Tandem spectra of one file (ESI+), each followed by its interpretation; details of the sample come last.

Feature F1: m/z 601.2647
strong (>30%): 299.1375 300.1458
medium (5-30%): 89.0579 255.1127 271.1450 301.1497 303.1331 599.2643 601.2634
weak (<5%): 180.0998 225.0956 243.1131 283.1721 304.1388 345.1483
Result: Ion C33H37N4O7+, likely [M+H]+ of C33H36N4O7; structure open. Likely class: Tetrapyrroles and derivatives. (p = 0.89). Retention time: 270 s.
Fragment ions: 601.2634 = C33H37N4O7+ (precursor); 345.1483 = C23H21O3+; 303.1331 = C16H19N2O4+; 300.1458 = C17H20N2O3+•; 299.1375 = C17H19N2O3+; 255.1127 = C15H15N2O2+; 243.1131 = C14H15N2O2+; 225.0956 = C8H17O7+

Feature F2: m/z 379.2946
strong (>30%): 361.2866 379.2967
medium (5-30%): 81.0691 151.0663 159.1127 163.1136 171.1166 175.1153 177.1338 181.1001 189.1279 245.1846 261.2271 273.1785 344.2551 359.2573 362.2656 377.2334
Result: Mass differences fit NH3 to 362.2656, H2O + NH3 to 344.2551. Low-mass fragments fit 171.1166 C13H15+, 81.0691 C6H9+. Formula: undetermined. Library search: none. Retention time: 263 s.

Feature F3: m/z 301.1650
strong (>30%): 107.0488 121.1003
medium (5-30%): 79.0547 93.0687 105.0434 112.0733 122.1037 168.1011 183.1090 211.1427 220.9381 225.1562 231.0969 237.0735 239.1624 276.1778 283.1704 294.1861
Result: Ion C15H25O6+, likely [M+H]+ of C15H24O6; structure open. A better scan would help confirm this. (p = 0.75). Retention time: 275 s.
Fragment ions: 239.1624 = C14H23O3+ loss of CH2O3; 121.1003 = C9H13+ loss of C6H12O6; 107.0488 = C7H7O+ loss of C8H18O5; 93.0687 = C7H9+; 79.0547 = C6H7+

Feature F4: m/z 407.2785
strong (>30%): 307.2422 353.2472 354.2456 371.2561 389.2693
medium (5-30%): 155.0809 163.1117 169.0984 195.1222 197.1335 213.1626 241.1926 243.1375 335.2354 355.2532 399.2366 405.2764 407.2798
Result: [M+H]+ of C24H38O5; best candidate, uncertain: 3-alpha-7-beta-12-keto, CC(CCC(=O)O)C1CCC2C3C(O)CC4CC(O)CCC4(C)C3CC(=O)C12C. Likely class: Steroids and steroid derivatives. (p = 0.54). Retention time: 260 s.
Fragment ions: 389.2693 = C24H37O4+ loss of H2O; 371.2561 = C24H35O3+ loss of 2 H2O; 353.2472 = C24H33O2+ loss of 3 H2O; 335.2354 = C24H31O+ loss of H8O4; 307.2422 = C23H31+ loss of CH8O5; 241.1926 = C18H25+ loss of C6H14O5; 213.1626 = C16H21+ loss of C8H18O5; 195.1222 = C8H19O5+; 163.1117 = C11H15O+
Structure candidates for C24H38O5 [M+H]+, most likely first: 3-alpha-7-beta-12-keto, CC(CCC(=O)O)C1CCC2C3C(O)CC4CC(O)CCC4(C)C3CC(=O)C12C: 54%; 3alpha,12beta-Dihydroxy-11-oxo-5beta-cholan-24-oic Acid, CC(CCC(=O)O)C1CCC2C3CCC4CC(O)CCC4(C)C3C(=O)C(O)C12C: 5%; CC(CCC(=O)O)C1CC(=O)C2C3CCC4CC(O)CCC4(C)C3CC(O)C12C: 4%; something else: 37%

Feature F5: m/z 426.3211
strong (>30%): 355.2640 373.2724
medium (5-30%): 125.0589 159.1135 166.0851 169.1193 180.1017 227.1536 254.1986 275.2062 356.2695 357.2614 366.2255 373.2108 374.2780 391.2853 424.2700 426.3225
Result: Ion formula C24H44NO5+; adduct and structure open. Retention time: 277 s.

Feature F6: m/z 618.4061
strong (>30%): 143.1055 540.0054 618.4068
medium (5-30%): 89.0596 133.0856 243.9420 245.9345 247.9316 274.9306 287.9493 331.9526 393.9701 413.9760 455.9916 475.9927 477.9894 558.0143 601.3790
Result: Ion C28H60NO13+, likely [M+NH4]+ of C28H56O13; structure open. Retention time: 260 s.

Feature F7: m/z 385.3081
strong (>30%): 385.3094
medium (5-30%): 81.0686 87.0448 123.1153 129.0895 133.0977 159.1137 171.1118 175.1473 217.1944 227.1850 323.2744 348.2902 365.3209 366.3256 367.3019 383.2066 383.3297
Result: Ion formula probably C26H41O2+. A better scan would help confirm this. Retention time: 271 s.

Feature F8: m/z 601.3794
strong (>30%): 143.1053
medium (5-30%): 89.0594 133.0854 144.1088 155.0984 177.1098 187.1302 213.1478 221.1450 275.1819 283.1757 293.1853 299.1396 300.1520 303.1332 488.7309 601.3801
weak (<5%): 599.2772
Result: Ion formula probably C28H57O13+. A better scan would help confirm this. (p = 0.82). Retention time: 261 s.
Fragment ions: 601.3801 = C28H57O13+ (precursor); 213.1478 = C12H21O3+; 143.1053 = C8H15O2+; 133.0854 = C6H13O3+; 89.0594 = C4H9O2+

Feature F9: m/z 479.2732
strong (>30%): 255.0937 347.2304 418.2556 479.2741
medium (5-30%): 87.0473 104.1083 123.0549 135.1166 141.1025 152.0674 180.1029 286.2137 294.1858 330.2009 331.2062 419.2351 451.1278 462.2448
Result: Ion formula probably C25H39N2O7+. A better scan would help confirm this. (p = 0.83). Retention time: 264 s.
Fragment ions: 479.2741 = C25H39N2O7+ (precursor); 462.2448 = C25H36NO7+ loss of NH3; 418.2556 = C24H36NO5+ loss of CH3NO2; 347.2304 = C20H31N2O3+ loss of C5H8O4; 331.2062 = C24H27O+ loss of CH12N2O6; 286.2137 = C19H28NO+ loss of C6H11NO6; 141.1025 = C7H13N2O+; 135.1166 = C10H15+; 123.0549 = C6H7N2O+

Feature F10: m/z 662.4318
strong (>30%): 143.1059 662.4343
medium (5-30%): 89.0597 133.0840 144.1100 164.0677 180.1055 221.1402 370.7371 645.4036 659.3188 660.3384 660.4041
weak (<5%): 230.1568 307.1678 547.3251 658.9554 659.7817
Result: Ion formula probably C30H64NO14+. (p = 0.60). Retention time: 264 s.
Fragment ions: 662.4343 = C30H64NO14+ (precursor); 645.4036 = C30H61O14+ loss of NH3; 307.1678 = C21H23O2+; 143.1059 = C8H15O2+; 89.0597 = C4H9O2+

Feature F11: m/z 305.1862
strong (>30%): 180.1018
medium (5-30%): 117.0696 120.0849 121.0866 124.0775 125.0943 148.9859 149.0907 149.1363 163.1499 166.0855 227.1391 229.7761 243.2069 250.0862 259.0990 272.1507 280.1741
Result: Ion formula probably C17H25N2O3+. Retention time: 272 s.

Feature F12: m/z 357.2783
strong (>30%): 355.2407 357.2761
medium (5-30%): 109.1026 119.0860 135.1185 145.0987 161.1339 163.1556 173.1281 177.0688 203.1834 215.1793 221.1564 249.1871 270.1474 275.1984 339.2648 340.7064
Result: Ion formula probably C24H37O2+. Retention time: 261 s.

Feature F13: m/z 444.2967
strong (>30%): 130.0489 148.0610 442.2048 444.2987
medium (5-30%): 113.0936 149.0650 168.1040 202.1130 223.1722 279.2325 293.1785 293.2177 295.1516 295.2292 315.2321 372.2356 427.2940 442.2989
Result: Ion C23H42NO7+, likely [M+H]+ of C23H41NO7; structure open. Retention time: 266 s.

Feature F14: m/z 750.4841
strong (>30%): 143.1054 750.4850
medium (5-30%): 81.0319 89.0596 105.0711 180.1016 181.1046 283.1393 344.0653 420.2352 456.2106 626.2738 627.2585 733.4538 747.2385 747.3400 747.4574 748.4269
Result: Ion C34H72NO16+, likely [M+NH4]+ of C34H68O16; structure open. A better scan would help confirm this. (p = 0.83). Retention time: 265 s.
Fragment ions: 750.4850 = C34H72NO16+ (precursor); 733.4538 = C34H69O16+ loss of NH3; 180.1016 = C10H14NO2+; 143.1054 = C8H15O2+; 89.0596 = C4H9O2+
Structure candidates for C34H68O16 [M+NH4]+, most likely first: CCCCCC(=O)OCCOCCOCCOCCOCCOCCOCCOCCOCCOCCOCCOCCOCCOCCO (in silico): 16%; something else: 84%

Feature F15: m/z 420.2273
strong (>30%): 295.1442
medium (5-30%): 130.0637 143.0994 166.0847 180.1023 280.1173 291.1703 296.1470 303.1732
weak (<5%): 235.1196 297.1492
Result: Ion formula probably C25H30N3O3+. (p = 0.61). Retention time: 268 s.
Fragment ions: 303.1732 = C22H23O+ loss of C3H7N3O2; 295.1442 = C18H19N2O2+ loss of C7H11NO; 291.1703 = C16H23N2O3+ loss of C9H7N; 166.0847 = C9H12NO2+; 130.0637 = C9H8N+

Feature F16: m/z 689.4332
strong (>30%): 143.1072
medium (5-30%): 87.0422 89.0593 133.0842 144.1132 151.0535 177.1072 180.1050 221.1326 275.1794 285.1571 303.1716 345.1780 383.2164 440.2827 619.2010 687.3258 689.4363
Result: Ion formula probably C32H65O15+. This ion alone may not settle the call. Retention time: 264 s.

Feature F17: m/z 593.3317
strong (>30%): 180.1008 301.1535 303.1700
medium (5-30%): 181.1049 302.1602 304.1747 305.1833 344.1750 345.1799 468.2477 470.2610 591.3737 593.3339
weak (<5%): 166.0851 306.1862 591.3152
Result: [M+H]+ of C33H44N4O6; best candidate, uncertain: Urobilinogen, CCC1=C(C)C(Cc2[nH]c(Cc3[nH]c(CC4NC(=O)C(C)=C4CC)c(C)c3CCC(=O)O)c(CCC(=O)O)c2C)NC1=O. Likely class: Tetrapyrroles and derivatives. (p = 0.56). Retention time: 278 s.
Fragment ions: 593.3339 = C33H45N4O6+ (precursor); 470.2610 = C26H36N3O5+ loss of C7H9NO; 468.2477 = C26H34N3O5+ loss of C7H11NO; 345.1799 = C19H25N2O4+; 344.1750 = C22H22N3O+; 305.1833 = C17H25N2O3+; 303.1700 = C17H23N2O3+; 302.1602 = C14H24NO6+; 301.1535 = C17H21N2O3+; 180.1008 = C10H14NO2+; 166.0851 = C9H12NO2+
Structure candidates for C33H44N4O6 [M+H]+, most likely first: Urobilinogen, CCC1=C(C)C(Cc2[nH]c(Cc3[nH]c(CC4NC(=O)C(C)=C4CC)c(C)c3CCC(=O)O)c(CCC(=O)O)c2C)NC1=O: 56%; something else: 44%

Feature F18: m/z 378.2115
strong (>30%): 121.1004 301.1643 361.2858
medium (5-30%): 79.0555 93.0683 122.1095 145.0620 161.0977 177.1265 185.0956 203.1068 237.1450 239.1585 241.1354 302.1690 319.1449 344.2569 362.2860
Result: Ion C17H32NO8+, likely [M+NH4]+ of C17H28O8; structure open. Some main peaks are unassigned, so the spectrum may be mixed. Retention time: 275 s.

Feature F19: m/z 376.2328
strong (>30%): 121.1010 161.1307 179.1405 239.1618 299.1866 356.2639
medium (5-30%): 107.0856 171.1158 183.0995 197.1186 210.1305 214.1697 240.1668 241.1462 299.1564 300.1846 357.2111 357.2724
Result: Ion formula C18H34NO7+; adduct and structure open. A better scan would help confirm this. Retention time: 279 s.

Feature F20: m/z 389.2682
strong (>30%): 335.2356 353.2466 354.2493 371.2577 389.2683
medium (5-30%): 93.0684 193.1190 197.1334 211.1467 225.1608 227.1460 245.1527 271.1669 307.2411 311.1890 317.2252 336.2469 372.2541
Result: [M+H-H2O]+ of C24H38O5; best candidate, uncertain: 7-Ketodeoxycholic acid, CC(CCC(=O)O)C1CCC2C3C(=O)CC4CC(O)CCC4(C)C3CC(O)C12C. Likely class: Steroids and steroid derivatives. (p = 0.68). Retention time: 259 s.
Fragment ions: 389.2683 = C24H37O4+ (precursor); 371.2577 = C24H35O3+ loss of H2O; 353.2466 = C24H33O2+ loss of 2 H2O; 335.2356 = C24H31O+ loss of 3 H2O; 317.2252 = C24H29+ loss of H8O4; 307.2411 = C23H31+ loss of CH6O4; 271.1669 = C18H23O2+ loss of C6H14O2; 245.1527 = C16H21O2+ loss of C8H16O2; 211.1467 = C16H19+ loss of C8H18O4; 93.0684 = C7H9+
Structure candidates, most likely first: 7-Ketodeoxycholic acid, CC(CCC(=O)O)C1CCC2C3C(=O)CC4CC(O)CCC4(C)C3CC(O)C12C as [M+H-H2O]+: 68%; CC(CCC(=O)O)C1CCC2C3=CCC4CC(O)CCC4(C)C3=CC(O)C21C as [M+H]+: 4%; something else: 28%

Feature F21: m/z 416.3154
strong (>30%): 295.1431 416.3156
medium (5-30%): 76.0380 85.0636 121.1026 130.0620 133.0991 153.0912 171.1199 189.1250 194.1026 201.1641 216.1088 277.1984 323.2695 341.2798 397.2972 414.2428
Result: Ion formula probably C26H42NO3+. Retention time: 267 s.

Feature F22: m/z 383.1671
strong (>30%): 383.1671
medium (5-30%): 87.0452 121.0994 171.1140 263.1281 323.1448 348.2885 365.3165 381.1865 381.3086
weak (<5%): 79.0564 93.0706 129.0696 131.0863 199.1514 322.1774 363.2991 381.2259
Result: Ion formula probably C17H28NaO8+. A better scan would help confirm this. Retention time: 274 s.

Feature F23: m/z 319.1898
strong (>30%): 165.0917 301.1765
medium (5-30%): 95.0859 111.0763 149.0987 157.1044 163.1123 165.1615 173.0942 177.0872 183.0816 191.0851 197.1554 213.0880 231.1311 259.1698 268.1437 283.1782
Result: Ion formula C19H27O4+; adduct and structure open. A better scan would help confirm this. Retention time: 276 s.

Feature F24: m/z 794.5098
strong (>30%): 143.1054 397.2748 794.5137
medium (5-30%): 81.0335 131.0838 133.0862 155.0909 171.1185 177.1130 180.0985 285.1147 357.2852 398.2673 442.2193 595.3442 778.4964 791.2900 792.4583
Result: Low-mass fragments fit 133.0862 C6H13O3+, 81.0335 C5H5O+. Formula: undetermined. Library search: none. Retention time: 267 s.

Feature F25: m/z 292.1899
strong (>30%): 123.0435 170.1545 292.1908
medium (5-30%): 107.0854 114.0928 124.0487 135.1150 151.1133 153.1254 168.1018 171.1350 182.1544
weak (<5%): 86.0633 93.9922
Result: Ion formula probably C17H26NO3+. A better scan would help confirm this. (p = 0.85). Retention time: 280 s.
Fragment ions: 292.1908 = C17H26NO3+ (precursor); 168.1018 = C9H14NO2+ loss of C8H12O; 123.0435 = C7H7O2+ loss of C10H19NO; 107.0854 = C8H11+ loss of C9H15NO3; 93.9922 = C4NO2+ loss of C13H26O

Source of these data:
Organism or sample type: Homo sapiens
Acquired on: maXis
Study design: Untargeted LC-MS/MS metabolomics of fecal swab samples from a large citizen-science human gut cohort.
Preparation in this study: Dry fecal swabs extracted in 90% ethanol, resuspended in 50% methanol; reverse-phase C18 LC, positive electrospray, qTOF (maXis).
Material: feces
Extract: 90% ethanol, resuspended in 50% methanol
Clinical group: healthy
Title: AmericanGut3K dataset
Keywords: Fecal
Repository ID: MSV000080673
